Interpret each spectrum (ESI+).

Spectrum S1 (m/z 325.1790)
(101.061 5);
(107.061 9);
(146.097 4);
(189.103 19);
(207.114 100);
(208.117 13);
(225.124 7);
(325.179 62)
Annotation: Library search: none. Formula candidates: C13H29N2O5S+ 0.13. Elutes at 2.5 min.

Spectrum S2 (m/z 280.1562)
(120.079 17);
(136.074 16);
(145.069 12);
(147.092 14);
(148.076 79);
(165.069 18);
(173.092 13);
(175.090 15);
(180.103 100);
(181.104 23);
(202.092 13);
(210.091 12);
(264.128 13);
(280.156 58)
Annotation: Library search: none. Formula candidates: C15H22NO4+ 0.11. Elutes at 2.5 min.

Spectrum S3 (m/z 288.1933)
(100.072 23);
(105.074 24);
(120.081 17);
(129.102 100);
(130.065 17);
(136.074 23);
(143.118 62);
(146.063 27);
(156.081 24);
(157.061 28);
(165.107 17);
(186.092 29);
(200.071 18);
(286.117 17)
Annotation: Composition C13H26N3O4+; not identified further. A better scan would help confirm this. Some main peaks are unassigned, so the spectrum may be mixed. Elutes at 2.5 min.

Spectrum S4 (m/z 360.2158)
(102.057 24);
(120.082 26);
(129.101 31) <C6H13N2O+>;
(136.075 28) <C8H10NO+>;
(156.079 30) <C11H10N+>;
(156.101 45) <C8H14NO2+>;
(163.038 42) <C9H7O3+>;
(170.117 26) <C9H16NO2+>;
(183.114 84);
(188.071 27) <C11H10NO2+>;
(197.131 26) <C15H17+>;
(201.125 100);
(215.141 36);
(235.110 21)
Annotation: Likely formula C16H29N3O6 ([M+H]+, ion C16H30N3O6+). A better scan would help confirm this. Elutes at 2.5 min.

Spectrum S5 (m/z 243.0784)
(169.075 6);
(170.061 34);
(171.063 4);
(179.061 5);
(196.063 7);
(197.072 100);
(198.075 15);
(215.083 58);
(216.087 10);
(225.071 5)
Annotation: Reads as calcium adduct ion (CaC10H16N2ONa+). Elutes at 2.5 min.

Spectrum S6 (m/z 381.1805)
(110.071 20);
(129.104 35);
(136.074 19) <C8H10NO+>;
(138.057 21);
(139.041 29);
(140.119 100);
(147.116 16) <C11H15+>;
(152.073 19);
(173.130 27);
(180.077 18);
(235.111 24) <C17H15O+>;
(261.090 15) <C18H13O2+>;
(379.191 46);
(381.177 41) <C22H25N2O4+ (precursor)>
Annotation: Ion formula probably C22H25N2O4+. Elutes at 2.5 min.

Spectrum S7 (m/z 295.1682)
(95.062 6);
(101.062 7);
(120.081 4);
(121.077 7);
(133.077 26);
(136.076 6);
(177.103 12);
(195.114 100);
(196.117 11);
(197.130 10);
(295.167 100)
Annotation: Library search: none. Formula candidates: C13H28O5P+ 0.25; C12H27N2O4S+ 0.09. Elutes at 2.6 min.

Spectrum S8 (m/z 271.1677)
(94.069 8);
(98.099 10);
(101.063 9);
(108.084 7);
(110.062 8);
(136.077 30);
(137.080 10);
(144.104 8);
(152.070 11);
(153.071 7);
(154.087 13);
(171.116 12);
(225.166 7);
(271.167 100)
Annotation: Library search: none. No formula scored well. By mass alone: 154.087 C8H12NO2+, 136.077 C8H10NO+. Elutes at 2.6 min.

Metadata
The study covers: Homo sapiens, Rattus norvegicus
MS platform: maXis
Preparation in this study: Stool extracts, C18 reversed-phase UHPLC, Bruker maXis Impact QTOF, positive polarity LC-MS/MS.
Material: stool
Method: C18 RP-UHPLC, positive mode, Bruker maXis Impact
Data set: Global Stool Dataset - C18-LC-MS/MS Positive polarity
